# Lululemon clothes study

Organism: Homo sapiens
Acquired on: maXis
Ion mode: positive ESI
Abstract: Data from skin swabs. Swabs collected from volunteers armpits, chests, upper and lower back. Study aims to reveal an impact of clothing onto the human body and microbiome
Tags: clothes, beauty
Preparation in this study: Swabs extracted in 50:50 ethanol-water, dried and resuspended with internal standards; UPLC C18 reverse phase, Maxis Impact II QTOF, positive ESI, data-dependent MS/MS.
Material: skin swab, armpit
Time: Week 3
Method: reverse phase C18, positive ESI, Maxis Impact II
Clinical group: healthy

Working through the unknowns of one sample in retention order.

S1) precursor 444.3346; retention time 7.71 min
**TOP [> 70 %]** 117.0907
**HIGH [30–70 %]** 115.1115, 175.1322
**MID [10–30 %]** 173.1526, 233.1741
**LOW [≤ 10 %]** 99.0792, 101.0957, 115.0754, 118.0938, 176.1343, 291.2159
Formula candidates: C24H46NO6+, score 0.35.

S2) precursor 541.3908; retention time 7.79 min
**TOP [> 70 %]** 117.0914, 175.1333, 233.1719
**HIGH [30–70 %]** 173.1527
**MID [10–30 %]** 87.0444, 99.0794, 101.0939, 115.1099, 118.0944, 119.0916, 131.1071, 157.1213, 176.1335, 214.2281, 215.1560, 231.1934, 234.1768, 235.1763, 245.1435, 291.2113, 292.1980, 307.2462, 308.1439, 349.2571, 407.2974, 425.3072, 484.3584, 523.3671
[M+H]+ of C27H56O10, probably PPG (9), CC(O)COC(C)COC(C)COC(C)COC(C)COC(C)COC(C)COC(C)COC(C)CO. Likely class: Organooxygen compounds.
Peaks: m/z 87.0444 C4H7O2+; m/z 99.0794 C6H11O+; m/z 117.0914 C6H13O2+; m/z 131.1071 C7H15O2+; m/z 157.1213 C9H17O2+; m/z 173.1527 C10H21O2+; m/z 175.1333 C9H19O3+; m/z 231.1934 C13H27O3+; m/z 291.2113 C22H27+; m/z 307.2462 C16H35O5+; m/z 349.2571 C18H37O6+; m/z 407.2974 C21H43O7+; m/z 425.3072 C21H45O8+
Chance of each structure for C27H56O10 [M+H]+: PPG (9), CC(O)COC(C)COC(C)COC(C)COC(C)COC(C)COC(C)COC(C)COC(C)CO, p=0.83; none of these, p=0.17

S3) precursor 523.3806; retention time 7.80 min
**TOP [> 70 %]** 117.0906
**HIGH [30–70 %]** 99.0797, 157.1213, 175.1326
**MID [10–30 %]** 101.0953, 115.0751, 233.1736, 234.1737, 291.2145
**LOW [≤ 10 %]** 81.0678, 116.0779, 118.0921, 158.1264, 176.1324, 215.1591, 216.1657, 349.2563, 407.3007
Likely formula C27H54O9 ([M+H]+, ion C27H55O9+). Likely class: Organooxygen compounds.
Peaks: m/z 99.0797 C6H11O+; m/z 101.0953 C6H13O+; m/z 115.0751 C6H11O2+; m/z 117.0906 C6H13O2+; m/z 157.1213 C9H17O2+; m/z 175.1326 C9H19O3+; m/z 233.1736 C12H25O4+; m/z 291.2145 C15H31O5+; m/z 349.2563 C18H37O6+; m/z 407.3007 C21H43O7+

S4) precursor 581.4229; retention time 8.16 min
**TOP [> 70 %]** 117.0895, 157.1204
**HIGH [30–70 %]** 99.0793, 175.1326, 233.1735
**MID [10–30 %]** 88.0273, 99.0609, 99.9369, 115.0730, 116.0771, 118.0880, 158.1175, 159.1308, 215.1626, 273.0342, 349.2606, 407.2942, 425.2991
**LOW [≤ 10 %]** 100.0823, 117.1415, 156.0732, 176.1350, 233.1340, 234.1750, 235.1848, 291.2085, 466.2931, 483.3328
Best ion formula, uncertain: C30H61O10+. A better scan would help confirm this.
Peaks: m/z 99.0793 C6H11O+; m/z 117.0895 C6H13O2+; m/z 175.1326 C9H19O3+; m/z 215.1626 C12H23O3+; m/z 233.1340 C18H17+; m/z 233.1735 C12H25O4+; m/z 291.2085 C22H27+; m/z 349.2606 C18H37O6+; m/z 483.3328 C27H47O7+
Chance of each structure: PPG (10), CC(O)COC(C)COC(C)COC(C)COC(C)COC(C)COC(C)COC(C)COC(C)COC(C)CO as [M+H-H2O]+, p=0.10; CCC(C)(C)C(=O)OC(C)COC(C)COC(C)COC(C)COC(C)COC(C)COC(C)COC(C)CO as [M+H]+, p=0.03; none of these, p=0.87

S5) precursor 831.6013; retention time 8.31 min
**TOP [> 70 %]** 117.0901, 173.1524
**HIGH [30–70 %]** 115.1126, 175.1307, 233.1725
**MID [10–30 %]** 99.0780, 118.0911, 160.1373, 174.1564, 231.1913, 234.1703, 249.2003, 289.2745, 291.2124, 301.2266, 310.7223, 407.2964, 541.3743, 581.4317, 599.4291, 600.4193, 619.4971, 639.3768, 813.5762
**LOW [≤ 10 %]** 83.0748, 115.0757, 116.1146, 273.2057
Best ion formula, uncertain: C42H87O15+. A better scan would help confirm this.
Peaks: m/z 115.0757 C6H11O2+; m/z 115.1126 C7H15O+; m/z 117.0901 C6H13O2+; m/z 173.1524 C10H21O2+; m/z 233.1725 C12H25O4+; m/z 273.2057 C15H29O4+; m/z 289.2745 C17H37O3+; m/z 291.2124 C22H27+; m/z 581.4317 C30H61O10+
Chance of each structure for C42H86O15 [M+H]+: CC(O)COC(C)COC(C)COC(C)COC(C)COC(C)COC(C)COC(C)COC(C)COC(C)COC(C)COC(C)COC(C)COC(C)CO, p=0.27; none of these, p=0.73

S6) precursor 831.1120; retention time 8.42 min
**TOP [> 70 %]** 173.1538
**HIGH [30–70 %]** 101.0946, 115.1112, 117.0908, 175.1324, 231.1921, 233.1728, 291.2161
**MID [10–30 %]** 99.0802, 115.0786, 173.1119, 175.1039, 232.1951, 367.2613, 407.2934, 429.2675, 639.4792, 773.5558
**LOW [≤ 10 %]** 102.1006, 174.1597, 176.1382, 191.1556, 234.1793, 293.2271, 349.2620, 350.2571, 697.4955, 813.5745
Not annotated.

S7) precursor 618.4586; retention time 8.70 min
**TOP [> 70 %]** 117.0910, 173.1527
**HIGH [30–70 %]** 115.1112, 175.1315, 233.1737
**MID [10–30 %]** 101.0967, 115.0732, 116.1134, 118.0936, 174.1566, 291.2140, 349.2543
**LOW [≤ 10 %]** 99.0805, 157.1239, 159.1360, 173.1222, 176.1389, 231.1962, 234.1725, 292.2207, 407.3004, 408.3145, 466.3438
Not annotated.

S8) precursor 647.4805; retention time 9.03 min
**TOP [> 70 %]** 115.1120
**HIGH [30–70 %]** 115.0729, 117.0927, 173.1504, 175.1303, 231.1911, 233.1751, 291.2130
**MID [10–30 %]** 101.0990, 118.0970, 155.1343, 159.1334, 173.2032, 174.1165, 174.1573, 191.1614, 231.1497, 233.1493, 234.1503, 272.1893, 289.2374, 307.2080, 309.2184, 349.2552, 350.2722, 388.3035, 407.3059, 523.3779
By mass alone: 173.2032 C10H25N2+, 117.0927 C6H13O2+.
